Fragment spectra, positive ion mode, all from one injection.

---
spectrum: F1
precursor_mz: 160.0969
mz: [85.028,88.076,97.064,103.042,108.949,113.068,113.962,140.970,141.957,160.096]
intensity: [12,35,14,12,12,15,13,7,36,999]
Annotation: Tentative composition C7H14NO3+. Elutes at 0.3 min.

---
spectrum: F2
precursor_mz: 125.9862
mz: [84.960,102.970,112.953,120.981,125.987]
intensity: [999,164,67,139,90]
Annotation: Probably not a sample metabolite as such: calcium adduct ion, CaC3H4NO2+. Estimated probability 0.65. Elutes at 0.4 min.

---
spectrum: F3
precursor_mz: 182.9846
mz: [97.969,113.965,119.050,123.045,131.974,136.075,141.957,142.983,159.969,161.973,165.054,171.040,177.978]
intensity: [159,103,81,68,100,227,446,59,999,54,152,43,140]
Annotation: Reads as inorganic or metal-containing ion. Estimated probability 0.80. Elutes at 0.5 min.

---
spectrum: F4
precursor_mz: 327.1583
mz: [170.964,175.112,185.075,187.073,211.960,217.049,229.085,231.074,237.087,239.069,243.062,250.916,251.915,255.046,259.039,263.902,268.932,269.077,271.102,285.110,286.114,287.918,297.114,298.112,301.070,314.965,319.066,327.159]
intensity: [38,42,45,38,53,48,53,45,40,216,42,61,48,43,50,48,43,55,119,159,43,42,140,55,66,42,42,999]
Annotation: C20H23O4+; most likely C20H22O4 as [M+H]+. No structure assigned. Elutes at 0.5 min.

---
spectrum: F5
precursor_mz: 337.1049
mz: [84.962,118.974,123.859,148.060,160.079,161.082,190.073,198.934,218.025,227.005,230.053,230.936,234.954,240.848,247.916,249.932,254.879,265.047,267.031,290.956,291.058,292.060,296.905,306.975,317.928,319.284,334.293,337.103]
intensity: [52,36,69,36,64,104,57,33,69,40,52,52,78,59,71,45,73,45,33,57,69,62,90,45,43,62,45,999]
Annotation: The ion is C18H18NaO5+. This ion alone may not settle the call. Elutes at 0.5 min.

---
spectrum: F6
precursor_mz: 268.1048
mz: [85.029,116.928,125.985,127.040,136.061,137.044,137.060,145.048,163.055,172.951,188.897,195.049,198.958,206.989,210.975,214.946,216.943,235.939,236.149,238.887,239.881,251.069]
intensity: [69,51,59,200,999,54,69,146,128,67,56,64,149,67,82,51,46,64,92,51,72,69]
ann: ["C4H5O2+ loss of C6H9N5O2",null,null,"C6H7O3+ loss of C4H7N5O",null,null,null,null,null,null,null,null,null,null,null,null,null,null,null,null,null,null]
Annotation: Likely Adenosine, Nc1ncnc2c1ncn2C1OC(CO)C(O)C1O or a close isomer (C10H13N5O4, [M+H]+). This scan alone may not settle the call. Estimated probability 0.75. Elutes at 0.6 min.
Possible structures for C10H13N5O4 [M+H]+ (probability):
- Adenosine, Nc1ncnc2c1ncn2C1OC(CO)C(O)C1O 0.40
- none of these 0.60

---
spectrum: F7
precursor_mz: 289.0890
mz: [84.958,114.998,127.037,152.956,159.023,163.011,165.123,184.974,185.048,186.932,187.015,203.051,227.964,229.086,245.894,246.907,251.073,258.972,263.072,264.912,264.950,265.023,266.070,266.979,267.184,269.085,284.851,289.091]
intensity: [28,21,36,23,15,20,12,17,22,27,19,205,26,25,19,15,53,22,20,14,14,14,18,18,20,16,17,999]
ann: [null,null,"C4H8NaO3+ loss of C6H10O5",null,null,null,null,null,null,null,null,"C6H12NaO6+ loss of C4H6O2",null,null,null,null,"C7H16NaO8+ loss of C3H2",null,"C8H16NaO8+ loss of C2H2",null,null,null,null,null,null,null,null,"precursor"]
Annotation: C10H18NaO8+; most likely C10H18O8 as [M+Na]+. No structure assigned. This scan alone may not settle the call. Estimated probability 0.91. Elutes at 0.7 min.
Possible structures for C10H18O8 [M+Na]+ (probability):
- CC(C)(OC1OC(CO)C(O)C(O)C1O)C(=O)O 0.17
- none of these 0.83

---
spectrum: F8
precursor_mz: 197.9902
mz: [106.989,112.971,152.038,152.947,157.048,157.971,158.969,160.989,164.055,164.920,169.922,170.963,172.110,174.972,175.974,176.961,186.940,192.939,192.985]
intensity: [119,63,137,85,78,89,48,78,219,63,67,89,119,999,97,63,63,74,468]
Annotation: Reads as inorganic or metal-containing ion. This scan alone may not settle the call. Estimated probability 0.68. Elutes at 0.7 min.

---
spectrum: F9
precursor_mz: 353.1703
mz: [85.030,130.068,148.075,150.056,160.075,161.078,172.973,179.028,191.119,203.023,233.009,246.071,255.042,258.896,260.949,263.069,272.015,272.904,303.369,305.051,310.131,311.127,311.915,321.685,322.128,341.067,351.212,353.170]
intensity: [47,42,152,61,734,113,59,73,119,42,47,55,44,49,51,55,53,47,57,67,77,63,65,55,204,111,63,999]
ann: [null,null,"C9H10NO+","C8H8NO2+","C10H10NO+ loss of C7H15NO5",null,null,null,"C11H15N2O+ loss of C6H10O5",null,null,null,null,null,null,null,null,null,null,null,"C15H20NO6+ loss of C2H5N",null,null,null,"C16H20NO6+ loss of CH5N",null,null,"precursor"]
Annotation: Tentatively CNCCc1c[nH]c2ccc(OC3OC(CO)C(O)C(O)C3O)cc12 or a related isomer (C17H24N2O6, [M+H]+). This scan alone may not settle the call. Estimated probability 0.57. Elutes at 0.7 min.
Possible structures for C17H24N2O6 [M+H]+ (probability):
- CNCCc1c[nH]c2ccc(OC3OC(CO)C(O)C(O)C3O)cc12 0.57
- CNCCc1c[nH]c2cc(OC3OC(CO)C(O)C(O)C3O)ccc12 (in silico) 0.03
- none of these 0.40

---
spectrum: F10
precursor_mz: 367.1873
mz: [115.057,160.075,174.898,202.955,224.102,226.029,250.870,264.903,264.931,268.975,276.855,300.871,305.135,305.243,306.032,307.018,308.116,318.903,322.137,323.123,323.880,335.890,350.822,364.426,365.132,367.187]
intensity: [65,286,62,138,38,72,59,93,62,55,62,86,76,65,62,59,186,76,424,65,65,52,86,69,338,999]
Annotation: The ion is C18H27N2O6+. This scan alone may not settle the call. Elutes at 0.8 min.

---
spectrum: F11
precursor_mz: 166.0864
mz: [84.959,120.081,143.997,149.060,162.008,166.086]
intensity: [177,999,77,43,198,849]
ann: [null,"C8H10N+ loss of CH2O2",null,"C9H9O2+ loss of NH3",null,"precursor"]
Annotation: C9H12NO2+; most likely C9H11NO2 as [M+H]+. No structure assigned. This scan alone may not settle the call. Estimated probability 0.88. Elutes at 0.8 min.
Possible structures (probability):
- Cinnamic acid, O=C(O)C=Cc1ccccc1 as [M+NH4]+ 0.19
- Phenylalanine, NC(Cc1ccccc1)C(=O)O as [M+H]+ 0.06
- none of these 0.75

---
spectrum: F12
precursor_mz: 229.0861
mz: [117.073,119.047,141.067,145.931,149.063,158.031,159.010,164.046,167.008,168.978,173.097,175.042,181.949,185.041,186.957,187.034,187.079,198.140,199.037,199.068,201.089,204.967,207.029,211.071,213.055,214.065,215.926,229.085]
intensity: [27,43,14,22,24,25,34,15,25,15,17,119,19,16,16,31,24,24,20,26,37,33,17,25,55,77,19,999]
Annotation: The ion is C14H13O3+. Elutes at 0.9 min.

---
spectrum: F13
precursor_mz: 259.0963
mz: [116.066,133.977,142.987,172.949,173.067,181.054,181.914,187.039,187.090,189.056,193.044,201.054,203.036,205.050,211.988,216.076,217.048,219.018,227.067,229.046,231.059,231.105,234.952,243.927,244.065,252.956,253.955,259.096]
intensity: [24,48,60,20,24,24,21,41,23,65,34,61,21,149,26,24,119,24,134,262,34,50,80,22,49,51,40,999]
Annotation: The ion is C15H15O4+. Elutes at 0.9 min.

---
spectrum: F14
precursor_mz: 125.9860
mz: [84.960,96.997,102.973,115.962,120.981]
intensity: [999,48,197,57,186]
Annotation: Probably not a sample metabolite as such: calcium adduct ion, CaC3H4NO2+. Estimated probability 0.65. Elutes at 1.0 min.

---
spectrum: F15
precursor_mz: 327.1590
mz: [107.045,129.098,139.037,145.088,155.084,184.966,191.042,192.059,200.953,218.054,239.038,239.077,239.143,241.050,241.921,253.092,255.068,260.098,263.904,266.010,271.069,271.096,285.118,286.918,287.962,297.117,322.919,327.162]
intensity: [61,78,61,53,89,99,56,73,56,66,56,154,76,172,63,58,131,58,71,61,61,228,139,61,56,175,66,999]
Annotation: Tentative composition C20H23O4+. Elutes at 1.1 min.

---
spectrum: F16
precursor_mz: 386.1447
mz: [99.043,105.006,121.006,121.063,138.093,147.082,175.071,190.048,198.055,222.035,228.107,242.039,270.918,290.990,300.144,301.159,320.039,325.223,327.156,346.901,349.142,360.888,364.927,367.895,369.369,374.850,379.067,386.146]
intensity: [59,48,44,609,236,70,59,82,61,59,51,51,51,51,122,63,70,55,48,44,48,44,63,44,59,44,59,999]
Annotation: The ion is C17H24NO9+. This scan alone may not settle the call. Elutes at 1.1 min.

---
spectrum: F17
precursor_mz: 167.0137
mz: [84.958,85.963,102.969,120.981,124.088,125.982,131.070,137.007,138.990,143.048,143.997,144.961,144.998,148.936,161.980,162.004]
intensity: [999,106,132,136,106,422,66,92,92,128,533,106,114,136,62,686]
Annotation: Probably not a sample metabolite as such: manganese adduct ion, MnC6H10NO+. Estimated probability 0.63. Elutes at 1.2 min.

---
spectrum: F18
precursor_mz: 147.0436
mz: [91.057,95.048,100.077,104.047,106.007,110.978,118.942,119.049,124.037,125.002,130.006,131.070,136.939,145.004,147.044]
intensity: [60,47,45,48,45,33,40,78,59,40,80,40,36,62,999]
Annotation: Tentative composition C9H7O2+. Elutes at 1.3 min.

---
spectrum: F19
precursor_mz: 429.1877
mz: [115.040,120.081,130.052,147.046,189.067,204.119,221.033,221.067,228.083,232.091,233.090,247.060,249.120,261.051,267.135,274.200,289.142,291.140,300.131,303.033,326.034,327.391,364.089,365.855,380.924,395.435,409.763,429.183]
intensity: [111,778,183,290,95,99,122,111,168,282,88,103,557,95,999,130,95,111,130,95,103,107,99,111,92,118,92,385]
ann: ["C5H7O3+","C8H10N+",null,null,"C10H9N2O2+",null,null,null,null,null,"C12H13N2O3+ loss of C7H16O6",null,null,null,"C13H19N2O4+ loss of C6H10O5",null,"C17H21O4+ loss of C2H8N2O5",null,null,null,null,null,null,null,null,null,null,"precursor"]
Annotation: C19H29N2O9+; most likely C19H28N2O9 as [M+H]+. No structure assigned. This scan alone may not settle the call. Estimated probability 0.79. Elutes at 1.3 min.

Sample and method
Species: Citrus sinensis
Mass spectrometer: maXis 4G
Preparation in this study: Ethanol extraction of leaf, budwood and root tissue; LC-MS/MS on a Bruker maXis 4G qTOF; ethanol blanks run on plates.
This injection: health: Sick; disease rating: 3; setting: orchard grove; strain: Hamlin scion; extract: ethanol; material: Roots; genotype: rootstock Swingle
Title: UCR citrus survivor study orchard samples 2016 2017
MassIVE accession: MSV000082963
